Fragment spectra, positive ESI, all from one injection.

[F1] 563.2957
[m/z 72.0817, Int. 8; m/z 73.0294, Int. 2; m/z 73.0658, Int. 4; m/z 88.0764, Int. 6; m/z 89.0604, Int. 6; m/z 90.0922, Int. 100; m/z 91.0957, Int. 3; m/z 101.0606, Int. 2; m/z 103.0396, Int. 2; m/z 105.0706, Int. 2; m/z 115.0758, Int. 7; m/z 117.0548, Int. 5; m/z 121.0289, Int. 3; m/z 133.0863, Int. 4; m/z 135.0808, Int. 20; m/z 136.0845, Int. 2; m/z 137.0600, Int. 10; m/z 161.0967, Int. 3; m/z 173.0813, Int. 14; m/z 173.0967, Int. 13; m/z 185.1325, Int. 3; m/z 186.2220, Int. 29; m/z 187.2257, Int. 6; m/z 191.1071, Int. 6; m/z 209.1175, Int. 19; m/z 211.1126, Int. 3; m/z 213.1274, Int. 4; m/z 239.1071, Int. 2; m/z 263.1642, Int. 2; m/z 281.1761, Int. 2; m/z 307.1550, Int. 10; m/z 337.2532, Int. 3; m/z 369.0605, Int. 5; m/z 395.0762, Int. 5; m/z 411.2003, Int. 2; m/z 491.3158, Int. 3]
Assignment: Low-mass fragments fit 135.0808 C9H11O+, 117.0548 C5H9O3+, 115.0758 C6H11O2+, 90.0922 C4H12NO+, 89.0604 C4H9O2+, 88.0764 C4H10NO+, 72.0817 C4H10N+. Tentative formulas, best first: C29H43N2O9+ (90% of fragment height). Elutes at 11.1 min.

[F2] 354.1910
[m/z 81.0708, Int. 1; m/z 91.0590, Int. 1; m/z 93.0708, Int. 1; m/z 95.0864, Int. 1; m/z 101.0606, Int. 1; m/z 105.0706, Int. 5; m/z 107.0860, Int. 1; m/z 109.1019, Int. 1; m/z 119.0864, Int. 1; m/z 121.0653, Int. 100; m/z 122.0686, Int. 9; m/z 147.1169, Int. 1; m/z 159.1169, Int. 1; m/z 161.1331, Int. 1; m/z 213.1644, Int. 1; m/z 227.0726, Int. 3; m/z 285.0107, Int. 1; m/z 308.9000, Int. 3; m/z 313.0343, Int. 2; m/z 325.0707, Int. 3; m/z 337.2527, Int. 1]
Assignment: Tentative composition C18H28NO6+. This spectrum alone may not be enough to confirm it. Elutes at 11.2 min.
Peak assignments: m/z 105.0706 C8H9+ | m/z 121.0653 C8H9O+

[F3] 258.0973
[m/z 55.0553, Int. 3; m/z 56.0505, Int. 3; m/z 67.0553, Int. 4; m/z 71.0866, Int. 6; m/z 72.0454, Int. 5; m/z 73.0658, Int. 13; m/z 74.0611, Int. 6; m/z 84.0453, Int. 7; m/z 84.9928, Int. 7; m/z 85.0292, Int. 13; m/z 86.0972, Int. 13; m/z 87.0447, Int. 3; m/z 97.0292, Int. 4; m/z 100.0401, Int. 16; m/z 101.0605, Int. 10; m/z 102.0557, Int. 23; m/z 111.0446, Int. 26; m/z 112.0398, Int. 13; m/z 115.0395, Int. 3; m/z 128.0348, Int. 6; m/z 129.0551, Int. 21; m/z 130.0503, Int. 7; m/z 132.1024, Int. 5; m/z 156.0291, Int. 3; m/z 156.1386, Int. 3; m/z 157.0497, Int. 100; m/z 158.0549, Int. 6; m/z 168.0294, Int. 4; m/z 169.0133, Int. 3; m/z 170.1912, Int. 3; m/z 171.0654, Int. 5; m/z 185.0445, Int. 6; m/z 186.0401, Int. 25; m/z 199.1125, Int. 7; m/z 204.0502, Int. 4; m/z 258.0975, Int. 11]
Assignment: Precursor loses C5H7NO3 to 129.0551, C6H10O4 to 112.0398. Tentative formulas, best first: C11H16NO6+ (90% of fragment height). Top candidate: [M+H]+ of C11H15NO6. Under C11H16NO6+: peaks explained: 204.0502 C7H10NO6+, 186.0401 C7H8NO5+, 185.0445 C8H9O5+, 171.0654 C8H11O4+, 157.0497 C7H9O4+, 130.0503 C5H8NO3+, 129.0551 C6H9O3+, 128.0348 C5H6NO3+, 112.0398 C5H6NO2+, 111.0446 C6H7O2+, 102.0557 C4H8NO2+, 101.0605 C5H9O2+, 100.0401 C4H6NO2+, 97.0292 C5H5O2+, 86.0972 C5H12N+, 85.0292 C4H5O2+, 84.9928 C3HO3+, 84.0453 C4H6NO+, 74.0611 C3H8NO+, 73.0658 C4H9O+, 72.0454 C3H6NO+, 71.0866 C5H11+. Elutes at 11.2 min.

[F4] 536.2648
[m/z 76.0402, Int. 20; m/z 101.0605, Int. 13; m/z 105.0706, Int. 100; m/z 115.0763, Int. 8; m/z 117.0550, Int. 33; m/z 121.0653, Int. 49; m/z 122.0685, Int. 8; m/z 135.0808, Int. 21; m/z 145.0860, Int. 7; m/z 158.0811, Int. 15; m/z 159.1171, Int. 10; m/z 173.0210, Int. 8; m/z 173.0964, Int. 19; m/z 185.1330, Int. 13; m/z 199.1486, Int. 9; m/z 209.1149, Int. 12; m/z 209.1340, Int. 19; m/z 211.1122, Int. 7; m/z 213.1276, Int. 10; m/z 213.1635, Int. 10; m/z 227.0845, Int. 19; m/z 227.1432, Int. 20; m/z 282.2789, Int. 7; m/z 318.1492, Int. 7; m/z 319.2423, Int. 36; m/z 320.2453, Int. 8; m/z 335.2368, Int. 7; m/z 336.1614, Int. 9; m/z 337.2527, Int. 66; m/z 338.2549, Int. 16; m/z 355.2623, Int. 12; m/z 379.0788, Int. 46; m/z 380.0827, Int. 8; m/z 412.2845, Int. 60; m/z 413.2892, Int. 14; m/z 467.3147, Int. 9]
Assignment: Low-mass fragments fit 159.1171 C12H15+, 135.0808 C9H11O+, 121.0653 C8H9O+, 117.0550 C5H9O3+, 115.0763 C6H11O2+, 105.0706 C8H9+, 101.0605 C5H9O2+, 76.0402 C2H6NO2+. Tentative formulas, best first: C26H43NNaO7S+ (93% of fragment height). Elutes at 11.2 min.

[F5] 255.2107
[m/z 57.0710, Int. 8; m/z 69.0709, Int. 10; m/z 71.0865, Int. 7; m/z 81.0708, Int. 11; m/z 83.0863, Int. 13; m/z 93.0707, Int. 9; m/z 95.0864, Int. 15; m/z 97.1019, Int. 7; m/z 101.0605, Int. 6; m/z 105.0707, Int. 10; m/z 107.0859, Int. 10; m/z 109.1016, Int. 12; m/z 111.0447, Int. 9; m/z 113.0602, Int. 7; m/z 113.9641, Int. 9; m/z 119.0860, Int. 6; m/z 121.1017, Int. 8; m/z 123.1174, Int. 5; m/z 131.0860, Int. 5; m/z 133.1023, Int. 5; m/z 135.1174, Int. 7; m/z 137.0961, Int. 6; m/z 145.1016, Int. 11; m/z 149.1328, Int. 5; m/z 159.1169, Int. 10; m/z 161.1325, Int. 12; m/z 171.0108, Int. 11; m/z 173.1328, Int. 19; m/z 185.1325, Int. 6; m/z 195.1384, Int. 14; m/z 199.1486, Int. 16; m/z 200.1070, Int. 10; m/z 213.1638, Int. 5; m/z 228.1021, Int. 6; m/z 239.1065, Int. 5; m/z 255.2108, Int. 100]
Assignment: Tentative composition C19H27+. Elutes at 11.2 min.
Peak assignments: m/z 57.0710 C4H9+ | m/z 69.0709 C5H9+ | m/z 71.0865 C5H11+ | m/z 81.0708 C6H9+ | m/z 83.0863 C6H11+ | m/z 93.0707 C7H9+ | m/z 95.0864 C7H11+ | m/z 97.1019 C7H13+ | m/z 105.0707 C8H9+ | m/z 107.0859 C8H11+ | m/z 109.1016 C8H13+ | m/z 119.0860 C9H11+ | m/z 121.1017 C9H13+ | m/z 123.1174 C9H15+ | m/z 131.0860 C10H11+ | m/z 133.1023 C10H13+ | m/z 135.1174 C10H15+ | m/z 145.1016 C11H13+ | m/z 149.1328 C11H17+ | m/z 159.1169 C12H15+ (loss of C7H12) | m/z 161.1325 C12H17+ (loss of C7H10) | m/z 173.1328 C13H17+ (loss of C6H10) | m/z 185.1325 C14H17+ (loss of C5H10) | m/z 199.1486 C15H19+ (loss of C4H8) | m/z 213.1638 C16H21+ (loss of C3H6) | m/z 255.2108 C19H27+ (precursor)

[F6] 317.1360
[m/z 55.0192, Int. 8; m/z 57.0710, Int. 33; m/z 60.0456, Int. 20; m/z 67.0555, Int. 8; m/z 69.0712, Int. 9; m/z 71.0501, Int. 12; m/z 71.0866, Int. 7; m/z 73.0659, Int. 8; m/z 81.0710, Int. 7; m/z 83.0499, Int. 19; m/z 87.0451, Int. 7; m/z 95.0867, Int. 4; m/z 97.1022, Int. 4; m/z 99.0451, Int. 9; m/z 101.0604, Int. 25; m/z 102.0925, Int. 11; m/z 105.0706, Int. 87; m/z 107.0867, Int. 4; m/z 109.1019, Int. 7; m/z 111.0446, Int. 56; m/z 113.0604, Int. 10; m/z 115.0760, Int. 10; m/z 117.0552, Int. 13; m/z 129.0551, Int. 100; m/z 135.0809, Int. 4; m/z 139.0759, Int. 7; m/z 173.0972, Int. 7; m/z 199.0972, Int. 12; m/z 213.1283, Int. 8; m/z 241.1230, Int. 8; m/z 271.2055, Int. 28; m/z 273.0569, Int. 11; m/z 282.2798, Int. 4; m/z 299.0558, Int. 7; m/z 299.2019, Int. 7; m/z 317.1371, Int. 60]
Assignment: Likely formula C16H22O5 ([M+Na]+, ion C16H22NaO5+). This ion alone may not settle the call. Elutes at 11.3 min.
Peak assignments: m/z 57.0710 C4H9+ | m/z 71.0501 C4H7O+ | m/z 71.0866 C5H11+ | m/z 73.0659 C4H9O+ | m/z 81.0710 C6H9+ | m/z 83.0499 C5H7O+ | m/z 87.0451 C4H7O2+ | m/z 95.0867 C7H11+ | m/z 97.1022 C7H13+ | m/z 99.0451 C5H7O2+ | m/z 101.0604 C5H9O2+ | m/z 105.0706 C8H9+ | m/z 107.0867 C8H11+ | m/z 109.1019 C8H13+ | m/z 111.0446 C6H7O2+ | m/z 113.0604 C6H9O2+ | m/z 115.0760 C6H11O2+ | m/z 117.0552 C5H9O3+ | m/z 129.0551 C6H9O3+ | m/z 135.0809 C9H11O+ | m/z 139.0759 C8H11O2+ | m/z 173.0972 C12H13O+ | m/z 199.0972 C10H15O4+ | m/z 213.1283 C15H17O+ | m/z 241.1230 C16H17O2+ (loss of H5NaO3) | m/z 317.1371 C16H22NaO5+ (precursor)

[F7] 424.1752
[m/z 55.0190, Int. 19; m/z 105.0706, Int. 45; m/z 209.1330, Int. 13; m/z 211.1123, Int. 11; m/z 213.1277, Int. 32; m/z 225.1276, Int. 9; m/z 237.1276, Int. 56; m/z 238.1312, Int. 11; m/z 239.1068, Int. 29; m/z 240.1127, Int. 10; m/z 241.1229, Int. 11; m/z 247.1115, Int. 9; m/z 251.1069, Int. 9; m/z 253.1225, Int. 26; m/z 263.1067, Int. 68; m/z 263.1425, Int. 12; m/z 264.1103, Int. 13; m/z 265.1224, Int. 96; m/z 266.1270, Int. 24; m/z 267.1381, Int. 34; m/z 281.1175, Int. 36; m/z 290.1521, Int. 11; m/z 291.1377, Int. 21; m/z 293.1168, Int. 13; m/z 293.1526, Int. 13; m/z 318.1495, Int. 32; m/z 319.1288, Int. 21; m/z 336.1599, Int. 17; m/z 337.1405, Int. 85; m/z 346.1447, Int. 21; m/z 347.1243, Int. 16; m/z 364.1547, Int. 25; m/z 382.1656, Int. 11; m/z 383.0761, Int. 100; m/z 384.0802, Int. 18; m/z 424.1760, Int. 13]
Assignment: Tentative composition C24H26NO6+. This ion alone may not settle the call. Elutes at 11.3 min.
Peak assignments: m/z 105.0706 C8H9+ | m/z 209.1330 C16H17+ | m/z 211.1123 C15H15O+ | m/z 213.1277 C15H17O+ | m/z 225.1276 C16H17O+ | m/z 237.1276 C17H17O+ | m/z 239.1068 C16H15O2+ | m/z 241.1229 C16H17O2+ | m/z 247.1115 C18H15O+ | m/z 251.1069 C17H15O2+ | m/z 253.1225 C17H17O2+ | m/z 263.1067 C18H15O2+ | m/z 265.1224 C18H17O2+ | m/z 267.1381 C18H19O2+ | m/z 281.1175 C18H17O3+ | m/z 290.1521 C17H22O4+• | m/z 291.1377 C20H19O2+ | m/z 293.1168 C19H17O3+ | m/z 318.1495 C21H20NO2+ | m/z 336.1599 C21H22NO3+ (loss of C3H4O3) | m/z 346.1447 C22H20NO3+ (loss of C2H6O3) | m/z 364.1547 C22H22NO4+ (loss of C2H4O2) | m/z 382.1656 C22H24NO5+ (loss of C2H2O) | m/z 424.1760 C24H26NO6+ (precursor)

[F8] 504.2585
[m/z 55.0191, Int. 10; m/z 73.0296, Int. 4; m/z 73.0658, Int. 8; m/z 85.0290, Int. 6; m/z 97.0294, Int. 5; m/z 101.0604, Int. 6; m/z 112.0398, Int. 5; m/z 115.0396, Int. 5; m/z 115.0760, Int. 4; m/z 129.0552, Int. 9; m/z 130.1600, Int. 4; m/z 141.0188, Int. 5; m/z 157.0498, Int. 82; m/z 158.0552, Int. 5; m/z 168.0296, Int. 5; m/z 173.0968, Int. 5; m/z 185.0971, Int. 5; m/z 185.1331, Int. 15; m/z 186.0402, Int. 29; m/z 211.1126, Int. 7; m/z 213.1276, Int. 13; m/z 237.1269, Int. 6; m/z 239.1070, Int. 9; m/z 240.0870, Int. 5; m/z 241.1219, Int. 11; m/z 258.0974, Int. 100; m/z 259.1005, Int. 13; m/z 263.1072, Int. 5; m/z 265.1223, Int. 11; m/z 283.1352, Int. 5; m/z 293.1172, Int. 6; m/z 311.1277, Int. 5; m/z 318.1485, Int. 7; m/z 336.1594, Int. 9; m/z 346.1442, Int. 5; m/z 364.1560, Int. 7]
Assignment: Low-mass fragments fit 129.0552 C6H9O3+, 101.0604 C5H9O2+, 85.0290 C4H5O2+, 73.0658 C4H9O+. Elutes at 11.3 min.

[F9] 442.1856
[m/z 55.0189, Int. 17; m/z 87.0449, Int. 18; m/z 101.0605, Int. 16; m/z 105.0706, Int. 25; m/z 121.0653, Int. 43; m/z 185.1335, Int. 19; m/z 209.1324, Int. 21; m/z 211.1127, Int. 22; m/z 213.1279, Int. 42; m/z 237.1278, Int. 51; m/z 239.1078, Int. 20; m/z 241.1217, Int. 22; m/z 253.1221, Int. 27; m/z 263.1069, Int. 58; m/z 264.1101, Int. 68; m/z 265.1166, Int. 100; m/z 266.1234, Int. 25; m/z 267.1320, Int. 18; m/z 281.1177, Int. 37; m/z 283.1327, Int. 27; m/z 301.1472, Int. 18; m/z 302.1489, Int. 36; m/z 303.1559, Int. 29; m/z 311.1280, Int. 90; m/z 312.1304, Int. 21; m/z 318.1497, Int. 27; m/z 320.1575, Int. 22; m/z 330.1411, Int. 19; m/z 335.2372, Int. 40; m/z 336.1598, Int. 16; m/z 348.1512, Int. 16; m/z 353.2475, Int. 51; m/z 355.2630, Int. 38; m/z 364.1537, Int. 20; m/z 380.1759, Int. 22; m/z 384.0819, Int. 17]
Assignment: Likely formula C24H27NO7 ([M+H]+, ion C24H28NO7+). Elutes at 11.4 min.
Chance of each structure for C24H27NO7 [M+H]+: Platensimycin, CC12CC34C=CC(=O)C(C)(CCC(=O)Nc5c(O)ccc(C(=O)O)c5O)C3C(CC1C4)O2, p=15% | Platencin A1, C=C1CC23C=CC(=O)C(C)(CCC(=O)Nc4c(O)ccc(C(=O)O)c4O)C2CC1CC3O, p=5% | other, p=80%
Peak assignments: m/z 55.0189 C3H3O+ | m/z 87.0449 C4H7O2+ | m/z 101.0605 C5H9O2+ | m/z 105.0706 C8H9+ | m/z 121.0653 C8H9O+ | m/z 185.1335 C14H17+ | m/z 209.1324 C16H17+ | m/z 211.1127 C15H15O+ | m/z 213.1279 C15H17O+ | m/z 237.1278 C17H17O+ | m/z 239.1078 C16H15O2+ | m/z 253.1221 C17H17O2+ | m/z 263.1069 C18H15O2+ | m/z 266.1234 C10H20NO7+ | m/z 281.1177 C18H17O3+ | m/z 283.1327 C18H19O3+ | m/z 301.1472 C21H19NO+• | m/z 311.1280 C19H19O4+ | m/z 318.1497 C21H20NO2+ | m/z 336.1598 C21H22NO3+

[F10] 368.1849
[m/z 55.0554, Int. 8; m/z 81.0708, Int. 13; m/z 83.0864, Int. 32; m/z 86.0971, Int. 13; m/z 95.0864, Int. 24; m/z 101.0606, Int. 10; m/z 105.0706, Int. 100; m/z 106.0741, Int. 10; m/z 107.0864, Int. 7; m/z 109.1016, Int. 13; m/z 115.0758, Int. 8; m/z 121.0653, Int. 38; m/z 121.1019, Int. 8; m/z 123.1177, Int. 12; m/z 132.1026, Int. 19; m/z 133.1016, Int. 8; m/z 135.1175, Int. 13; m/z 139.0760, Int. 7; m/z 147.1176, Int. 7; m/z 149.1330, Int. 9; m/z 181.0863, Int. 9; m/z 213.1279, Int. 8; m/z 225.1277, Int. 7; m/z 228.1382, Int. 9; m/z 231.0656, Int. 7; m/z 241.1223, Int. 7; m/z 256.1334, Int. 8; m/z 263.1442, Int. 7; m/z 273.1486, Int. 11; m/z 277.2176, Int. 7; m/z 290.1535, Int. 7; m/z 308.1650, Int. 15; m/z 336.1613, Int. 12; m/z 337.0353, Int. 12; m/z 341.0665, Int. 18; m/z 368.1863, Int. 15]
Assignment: Tentative composition C22H26NO4+. Elutes at 11.4 min.
Peak assignments: m/z 55.0554 C4H7+ | m/z 81.0708 C6H9+ | m/z 83.0864 C6H11+ | m/z 86.0971 C5H12N+ | m/z 95.0864 C7H11+ | m/z 101.0606 C5H9O2+ | m/z 105.0706 C8H9+ | m/z 107.0864 C8H11+ | m/z 109.1016 C8H13+ | m/z 115.0758 C6H11O2+ | m/z 121.0653 C8H9O+ | m/z 121.1019 C9H13+ | m/z 123.1177 C9H15+ | m/z 132.1026 C6H14NO2+ | m/z 133.1016 C10H13+ | m/z 135.1175 C10H15+ | m/z 139.0760 C8H11O2+ | m/z 147.1176 C11H15+ | m/z 149.1330 C11H17+ | m/z 181.0863 C10H13O3+ | m/z 213.1279 C15H17O+ | m/z 225.1277 C16H17O+ | m/z 228.1382 C15H18NO+ | m/z 231.0656 C13H11O4+ | m/z 241.1223 C16H17O2+ | m/z 256.1334 C16H18NO2+ | m/z 263.1442 C19H19O+ | m/z 273.1486 C17H21O3+ (loss of C5H5NO) | m/z 290.1535 C20H20NO+ (loss of C2H6O3) | m/z 308.1650 C20H22NO2+ (loss of C2H4O2) | m/z 336.1613 C21H22NO3+ (loss of CH4O) | m/z 368.1863 C22H26NO4+ (precursor)

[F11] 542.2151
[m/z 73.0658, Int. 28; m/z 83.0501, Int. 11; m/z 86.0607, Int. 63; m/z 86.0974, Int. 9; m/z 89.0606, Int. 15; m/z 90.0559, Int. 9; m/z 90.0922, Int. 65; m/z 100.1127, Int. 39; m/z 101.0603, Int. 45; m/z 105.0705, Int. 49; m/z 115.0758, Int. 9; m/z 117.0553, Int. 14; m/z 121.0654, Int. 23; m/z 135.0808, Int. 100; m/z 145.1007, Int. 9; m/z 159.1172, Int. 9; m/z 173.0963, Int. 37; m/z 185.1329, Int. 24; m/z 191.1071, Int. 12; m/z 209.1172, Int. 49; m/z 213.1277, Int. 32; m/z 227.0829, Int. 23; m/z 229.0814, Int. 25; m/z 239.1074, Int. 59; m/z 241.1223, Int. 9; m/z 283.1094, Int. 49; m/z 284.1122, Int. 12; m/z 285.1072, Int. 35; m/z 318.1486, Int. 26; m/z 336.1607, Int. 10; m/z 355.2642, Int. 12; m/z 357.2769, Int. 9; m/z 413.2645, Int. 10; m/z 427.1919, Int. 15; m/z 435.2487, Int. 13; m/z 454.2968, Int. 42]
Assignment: Low-mass fragments fit 159.1172 C12H15+, 135.0808 C9H11O+, 121.0654 C8H9O+, 117.0553 C5H9O3+, 115.0758 C6H11O2+, 105.0705 C8H9+, 101.0603 C5H9O2+, 100.1127 C6H14N+, 90.0922 C4H12NO+, 90.0559 C3H8NO2+, 89.0606 C4H9O2+, 86.0974 C5H12N+, 86.0607 C4H8NO+, 83.0501 C5H7O+, 73.0658 C4H9O+. Elutes at 11.6 min.

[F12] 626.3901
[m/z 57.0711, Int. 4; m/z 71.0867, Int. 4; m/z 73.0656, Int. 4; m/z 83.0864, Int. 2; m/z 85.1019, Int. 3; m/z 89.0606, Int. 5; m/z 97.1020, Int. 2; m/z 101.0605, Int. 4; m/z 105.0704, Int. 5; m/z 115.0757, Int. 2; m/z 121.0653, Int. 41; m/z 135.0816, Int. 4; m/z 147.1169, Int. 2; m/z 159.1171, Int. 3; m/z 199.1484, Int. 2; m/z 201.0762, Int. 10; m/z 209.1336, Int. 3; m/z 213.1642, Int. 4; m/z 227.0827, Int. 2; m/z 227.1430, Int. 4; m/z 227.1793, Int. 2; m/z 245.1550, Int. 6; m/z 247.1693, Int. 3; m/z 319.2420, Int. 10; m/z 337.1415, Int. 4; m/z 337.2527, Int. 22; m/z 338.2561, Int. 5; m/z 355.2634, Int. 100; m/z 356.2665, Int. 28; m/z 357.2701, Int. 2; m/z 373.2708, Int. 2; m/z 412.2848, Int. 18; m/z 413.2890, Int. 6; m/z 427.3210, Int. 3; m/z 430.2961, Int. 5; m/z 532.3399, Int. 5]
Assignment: Tentative composition C33H56NO10+. This ion alone may not settle the call. Elutes at 11.7 min.
Peak assignments: m/z 71.0867 C5H11+ | m/z 73.0656 C4H9O+ | m/z 89.0606 C4H9O2+ | m/z 101.0605 C5H9O2+ | m/z 105.0704 C8H9+ | m/z 121.0653 C8H9O+ | m/z 201.0762 C9H13O5+ | m/z 213.1642 C16H21+ | m/z 227.1430 C16H19O+ | m/z 245.1550 C16H21O2+ | m/z 319.2420 C24H31+ | m/z 337.2527 C24H33O+ | m/z 355.2634 C24H35O2+ | m/z 412.2848 C23H40O6+• | m/z 430.2961 C26H40NO4+

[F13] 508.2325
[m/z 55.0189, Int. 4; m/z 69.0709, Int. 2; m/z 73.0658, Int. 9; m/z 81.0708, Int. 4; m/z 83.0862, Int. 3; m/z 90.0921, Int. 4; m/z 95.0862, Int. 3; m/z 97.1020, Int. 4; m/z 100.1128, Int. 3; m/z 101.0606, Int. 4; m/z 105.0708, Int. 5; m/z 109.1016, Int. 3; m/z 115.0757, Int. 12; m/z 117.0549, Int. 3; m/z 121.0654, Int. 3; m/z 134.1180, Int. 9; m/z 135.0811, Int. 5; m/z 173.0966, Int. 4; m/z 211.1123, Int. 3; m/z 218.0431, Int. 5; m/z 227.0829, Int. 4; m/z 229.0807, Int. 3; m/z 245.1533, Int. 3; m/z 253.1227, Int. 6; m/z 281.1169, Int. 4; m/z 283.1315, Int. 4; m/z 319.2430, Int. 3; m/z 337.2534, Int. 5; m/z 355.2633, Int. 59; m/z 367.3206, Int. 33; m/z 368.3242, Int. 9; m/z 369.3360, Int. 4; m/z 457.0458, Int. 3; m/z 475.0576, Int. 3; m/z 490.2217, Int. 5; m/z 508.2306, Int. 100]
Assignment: Low-mass fragments fit 135.0811 C9H11O+, 134.1180 C6H16NO2+, 115.0757 C6H11O2+, 109.1016 C8H13+, 105.0708 C8H9+, 101.0606 C5H9O2+, 100.1128 C6H14N+, 97.1020 C7H13+, 95.0862 C7H11+, 90.0921 C4H12NO+, 83.0862 C6H11+, 81.0708 C6H9+. Elutes at 11.7 min.

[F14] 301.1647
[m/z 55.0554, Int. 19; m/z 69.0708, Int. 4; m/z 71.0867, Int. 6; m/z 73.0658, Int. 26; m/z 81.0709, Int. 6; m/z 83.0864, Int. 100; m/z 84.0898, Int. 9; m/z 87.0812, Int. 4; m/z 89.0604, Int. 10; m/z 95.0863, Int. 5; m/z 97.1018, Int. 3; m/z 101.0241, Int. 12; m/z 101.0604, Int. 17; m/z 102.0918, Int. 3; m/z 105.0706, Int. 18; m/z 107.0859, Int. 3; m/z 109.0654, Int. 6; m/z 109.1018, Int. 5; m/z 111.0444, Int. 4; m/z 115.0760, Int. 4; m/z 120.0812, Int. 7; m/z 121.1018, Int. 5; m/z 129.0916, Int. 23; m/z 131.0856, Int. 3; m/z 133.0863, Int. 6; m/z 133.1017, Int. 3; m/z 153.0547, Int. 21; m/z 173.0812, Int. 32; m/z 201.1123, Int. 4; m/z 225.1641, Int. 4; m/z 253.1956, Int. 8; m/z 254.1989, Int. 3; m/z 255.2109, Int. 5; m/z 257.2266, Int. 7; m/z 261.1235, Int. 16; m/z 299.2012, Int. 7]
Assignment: Tentative composition C15H25O6+. Elutes at 11.7 min.
Peak assignments: m/z 55.0554 C4H7+ | m/z 69.0708 C5H9+ | m/z 71.0867 C5H11+ | m/z 73.0658 C4H9O+ | m/z 81.0709 C6H9+ | m/z 83.0864 C6H11+ | m/z 87.0812 C5H11O+ | m/z 89.0604 C4H9O2+ | m/z 95.0863 C7H11+ | m/z 101.0241 C4H5O3+ | m/z 101.0604 C5H9O2+ | m/z 105.0706 C8H9+ | m/z 109.0654 C7H9O+ | m/z 109.1018 C8H13+ | m/z 111.0444 C6H7O2+ | m/z 121.1018 C9H13+ | m/z 129.0916 C7H13O2+ | m/z 133.0863 C6H13O3+ | m/z 153.0547 C8H9O3+ | m/z 173.0812 C8H13O4+

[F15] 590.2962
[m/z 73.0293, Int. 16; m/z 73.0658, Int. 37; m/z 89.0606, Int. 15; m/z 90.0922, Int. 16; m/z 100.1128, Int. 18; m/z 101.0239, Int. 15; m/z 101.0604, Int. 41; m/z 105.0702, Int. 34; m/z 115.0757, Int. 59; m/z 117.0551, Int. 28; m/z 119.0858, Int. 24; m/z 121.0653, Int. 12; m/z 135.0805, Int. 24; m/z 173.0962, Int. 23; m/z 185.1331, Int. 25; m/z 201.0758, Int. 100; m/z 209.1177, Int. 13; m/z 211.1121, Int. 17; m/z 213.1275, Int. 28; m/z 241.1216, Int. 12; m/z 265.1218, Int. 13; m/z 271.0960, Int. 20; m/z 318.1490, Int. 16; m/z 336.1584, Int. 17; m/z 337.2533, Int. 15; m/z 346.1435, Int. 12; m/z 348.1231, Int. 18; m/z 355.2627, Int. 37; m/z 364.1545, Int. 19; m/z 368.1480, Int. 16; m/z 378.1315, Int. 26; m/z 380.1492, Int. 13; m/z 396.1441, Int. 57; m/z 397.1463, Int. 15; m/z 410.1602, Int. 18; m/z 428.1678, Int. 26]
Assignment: Tentative formulas, best first: C31H44NO10+ (95% of fragment height). Under C31H44NO10+: fragments: 355.2627 C24H35O2+, 337.2533 C24H33O+, 318.1490 C21H20NO2+, 271.0960 C16H15O4+, 213.1275 C15H17O+, 211.1121 C15H15O+, 209.1177 C12H17O3+, 201.0758 C9H13O5+, 185.1331 C14H17+, 173.0962 C12H13O+, 135.0805 C9H11O+, 121.0653 C8H9O+, 119.0858 C9H11+, 117.0551 C5H9O3+, 115.0757 C6H11O2+, 105.0702 C8H9+, 101.0604 C5H9O2+, 101.0239 C4H5O3+, 89.0606 C4H9O2+, 73.0658 C4H9O+, 73.0293 C3H5O2+. Elutes at 11.8 min.

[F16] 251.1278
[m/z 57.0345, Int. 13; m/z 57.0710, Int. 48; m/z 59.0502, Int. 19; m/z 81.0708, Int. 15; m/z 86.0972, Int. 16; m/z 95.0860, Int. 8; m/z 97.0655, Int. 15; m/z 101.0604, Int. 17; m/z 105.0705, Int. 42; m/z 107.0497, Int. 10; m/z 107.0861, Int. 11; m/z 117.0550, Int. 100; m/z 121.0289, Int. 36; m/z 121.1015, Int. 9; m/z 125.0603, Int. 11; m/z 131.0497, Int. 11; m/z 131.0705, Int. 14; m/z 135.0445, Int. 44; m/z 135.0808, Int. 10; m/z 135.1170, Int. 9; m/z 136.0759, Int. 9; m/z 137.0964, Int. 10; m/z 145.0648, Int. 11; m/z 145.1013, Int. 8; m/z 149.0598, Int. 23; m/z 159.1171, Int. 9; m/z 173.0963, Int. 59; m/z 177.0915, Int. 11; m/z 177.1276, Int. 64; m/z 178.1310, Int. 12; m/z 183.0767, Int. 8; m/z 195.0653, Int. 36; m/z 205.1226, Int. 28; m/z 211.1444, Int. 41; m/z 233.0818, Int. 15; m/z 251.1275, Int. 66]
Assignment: Precursor loses CH2O2 to 205.1226, C4H8 to 195.0653, C2H2O3 to 177.1276, C6H10O4 to 105.0705. Low-mass fragments fit 159.1171 C12H15+, 145.1013 C11H13+, 137.0964 C9H13O+, 135.1170 C10H15+, 135.0808 C9H11O+, 125.0603 C7H9O2+, 121.1015 C9H13+, 117.0550 C5H9O3+, 107.0861 C8H11+, 107.0497 C7H7O+, 105.0705 C8H9+, 101.0604 C5H9O2+, 97.0655 C6H9O+, 95.0860 C7H11+, 86.0972 C5H12N+, 81.0708 C6H9+. Possible markers: 86.0972 (leucine or isoleucine immonium). Elutes at 11.8 min.

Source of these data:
Species: Fusarium fujikuroi
Mass spectrometer: Q Exactive
Study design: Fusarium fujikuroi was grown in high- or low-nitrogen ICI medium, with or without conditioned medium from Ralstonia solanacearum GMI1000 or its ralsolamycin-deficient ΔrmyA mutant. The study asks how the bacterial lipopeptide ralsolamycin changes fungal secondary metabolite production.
Sample metadata: material: culture extract; treatment: unconditioned medium control; medium: low-nitrogen ICI medium (6 mM NH4NO3)
Study: Fusarium
Accession: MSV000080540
